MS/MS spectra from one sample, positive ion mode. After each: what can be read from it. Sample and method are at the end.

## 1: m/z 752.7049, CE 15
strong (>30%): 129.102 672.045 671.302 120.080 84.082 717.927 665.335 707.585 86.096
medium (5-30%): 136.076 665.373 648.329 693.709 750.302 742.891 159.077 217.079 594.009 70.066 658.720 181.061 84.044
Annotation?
Not annotated. The spectrum may be mixed. Elutes at 7.9 min.

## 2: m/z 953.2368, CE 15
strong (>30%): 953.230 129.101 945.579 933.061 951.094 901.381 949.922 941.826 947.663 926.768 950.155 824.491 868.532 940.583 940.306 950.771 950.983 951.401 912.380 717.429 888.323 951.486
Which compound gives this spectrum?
Reads as multiply charged ion. This ion alone may not settle the call. The spectrum may be mixed. Elutes at 7.7 min.

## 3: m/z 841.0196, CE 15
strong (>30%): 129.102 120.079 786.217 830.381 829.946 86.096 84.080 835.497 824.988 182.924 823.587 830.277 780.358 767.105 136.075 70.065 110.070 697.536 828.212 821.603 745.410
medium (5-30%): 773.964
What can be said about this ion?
Unknown. The spectrum may be mixed. Elutes at 8.2 min.

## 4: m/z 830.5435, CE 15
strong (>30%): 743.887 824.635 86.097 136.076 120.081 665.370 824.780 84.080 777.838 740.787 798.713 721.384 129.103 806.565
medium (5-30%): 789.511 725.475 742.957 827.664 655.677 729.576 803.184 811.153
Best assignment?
Not annotated. The spectrum may be mixed. Elutes at 8.1 min.

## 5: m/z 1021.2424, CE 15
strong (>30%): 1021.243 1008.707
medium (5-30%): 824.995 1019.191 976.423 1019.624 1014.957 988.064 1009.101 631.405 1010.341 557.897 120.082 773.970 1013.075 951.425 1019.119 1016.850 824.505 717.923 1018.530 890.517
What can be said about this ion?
Reads as multiply charged ion. This ion alone may not settle the call. The spectrum may be mixed. Elutes at 7.7 min.

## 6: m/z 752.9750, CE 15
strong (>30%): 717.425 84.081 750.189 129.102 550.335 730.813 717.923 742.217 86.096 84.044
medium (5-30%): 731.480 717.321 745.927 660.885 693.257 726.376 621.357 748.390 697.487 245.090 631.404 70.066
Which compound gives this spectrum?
Not annotated. The spectrum may be mixed. Elutes at 7.6 min.

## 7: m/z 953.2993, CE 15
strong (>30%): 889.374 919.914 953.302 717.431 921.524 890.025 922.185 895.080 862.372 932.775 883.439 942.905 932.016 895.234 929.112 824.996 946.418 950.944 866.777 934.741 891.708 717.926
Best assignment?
Reads as multiply charged ion. This ion alone may not settle the call. The spectrum may be mixed. Elutes at 7.5 min.

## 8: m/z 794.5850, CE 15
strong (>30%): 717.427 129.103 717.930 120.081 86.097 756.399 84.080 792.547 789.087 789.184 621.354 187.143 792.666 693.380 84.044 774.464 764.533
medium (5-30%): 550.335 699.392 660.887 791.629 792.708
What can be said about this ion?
Reads as multiply charged ion. This ion alone may not settle the call. The spectrum may be mixed. Elutes at 7.6 min.

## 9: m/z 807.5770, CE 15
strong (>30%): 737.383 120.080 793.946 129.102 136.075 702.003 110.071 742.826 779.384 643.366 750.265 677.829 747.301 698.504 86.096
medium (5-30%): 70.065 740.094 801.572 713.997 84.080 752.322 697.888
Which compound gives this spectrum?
Unknown. The spectrum may be mixed. Elutes at 8.1 min.

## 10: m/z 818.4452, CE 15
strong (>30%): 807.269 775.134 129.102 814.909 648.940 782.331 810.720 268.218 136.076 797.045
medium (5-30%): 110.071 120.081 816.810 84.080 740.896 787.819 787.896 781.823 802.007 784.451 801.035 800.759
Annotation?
No annotation. The spectrum may be mixed. Elutes at 8.4 min.

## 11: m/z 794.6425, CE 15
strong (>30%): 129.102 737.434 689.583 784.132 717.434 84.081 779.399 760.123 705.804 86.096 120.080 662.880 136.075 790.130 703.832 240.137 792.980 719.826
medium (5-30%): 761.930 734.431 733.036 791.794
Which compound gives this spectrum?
No confident match or formula. The spectrum may be mixed. Elutes at 7.9 min.

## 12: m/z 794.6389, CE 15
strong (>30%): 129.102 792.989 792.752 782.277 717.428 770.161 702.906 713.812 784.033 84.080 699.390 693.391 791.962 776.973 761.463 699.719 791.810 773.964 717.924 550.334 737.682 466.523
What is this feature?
No annotation. The spectrum may be mixed. Elutes at 7.5 min.

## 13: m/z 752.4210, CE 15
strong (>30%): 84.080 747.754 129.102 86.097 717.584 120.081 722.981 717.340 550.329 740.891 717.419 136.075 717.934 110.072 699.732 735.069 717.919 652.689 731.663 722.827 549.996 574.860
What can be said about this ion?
Not annotated. The spectrum may be mixed. Elutes at 7.8 min.

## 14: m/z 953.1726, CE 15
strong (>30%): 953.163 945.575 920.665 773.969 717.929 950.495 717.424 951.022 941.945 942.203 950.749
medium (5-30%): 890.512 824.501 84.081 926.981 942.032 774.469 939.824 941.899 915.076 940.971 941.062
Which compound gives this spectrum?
Reads as multiply charged ion. This ion alone may not settle the call. The spectrum may be mixed. Elutes at 7.6 min.

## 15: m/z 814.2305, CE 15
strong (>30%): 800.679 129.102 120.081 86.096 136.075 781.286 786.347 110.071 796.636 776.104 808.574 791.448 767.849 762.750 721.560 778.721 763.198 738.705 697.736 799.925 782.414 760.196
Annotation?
Losses from the precursor: 3 H2O to 760.196. The spectrum may be mixed. Elutes at 8.2 min.

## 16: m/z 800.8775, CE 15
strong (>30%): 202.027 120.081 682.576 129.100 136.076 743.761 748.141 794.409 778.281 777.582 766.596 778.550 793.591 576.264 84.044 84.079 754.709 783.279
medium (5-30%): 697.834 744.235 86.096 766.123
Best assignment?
No confident match or formula. The spectrum may be mixed. Elutes at 8.1 min.

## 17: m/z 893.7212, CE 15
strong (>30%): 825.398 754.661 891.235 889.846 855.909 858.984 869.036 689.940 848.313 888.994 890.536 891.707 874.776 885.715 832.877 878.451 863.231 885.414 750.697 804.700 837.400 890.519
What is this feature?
Reads as multiply charged ion. This ion alone may not settle the call. The spectrum may be mixed. Elutes at 7.8 min.

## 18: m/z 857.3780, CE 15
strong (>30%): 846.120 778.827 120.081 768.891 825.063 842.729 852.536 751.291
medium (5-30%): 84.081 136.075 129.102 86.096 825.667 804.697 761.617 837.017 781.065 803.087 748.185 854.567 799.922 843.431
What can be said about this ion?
Unknown. The spectrum may be mixed. Elutes at 8.4 min.

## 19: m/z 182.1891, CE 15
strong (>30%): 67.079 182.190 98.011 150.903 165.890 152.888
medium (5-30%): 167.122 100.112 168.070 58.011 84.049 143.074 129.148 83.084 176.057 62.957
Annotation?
Composition C12H24N+; not identified further. A better scan would help confirm this. Much of the strong signal is not assigned to this ion. Elutes at 7.3 min.

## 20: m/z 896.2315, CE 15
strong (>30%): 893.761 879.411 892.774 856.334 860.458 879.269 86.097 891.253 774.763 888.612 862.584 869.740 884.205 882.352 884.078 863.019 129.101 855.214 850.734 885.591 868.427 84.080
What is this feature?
Tentative composition C29H51N7O17P3S+. The selected precursor is its M+2 isotope peak. The spectrum may be mixed. Elutes at 8.2 min.

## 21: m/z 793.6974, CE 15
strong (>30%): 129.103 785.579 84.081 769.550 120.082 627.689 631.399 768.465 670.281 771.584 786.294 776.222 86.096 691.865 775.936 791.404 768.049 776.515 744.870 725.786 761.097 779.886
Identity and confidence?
Not annotated. The spectrum may be mixed. Elutes at 7.7 min.

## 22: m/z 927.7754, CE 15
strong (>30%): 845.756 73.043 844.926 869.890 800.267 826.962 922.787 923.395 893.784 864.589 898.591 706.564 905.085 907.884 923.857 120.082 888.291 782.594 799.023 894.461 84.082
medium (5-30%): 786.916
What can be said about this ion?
Losses from the precursor: H2S to 893.784. The spectrum may be mixed. Elutes at 8.4 min.

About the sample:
MS platform: Waters SYNAPT G2-S
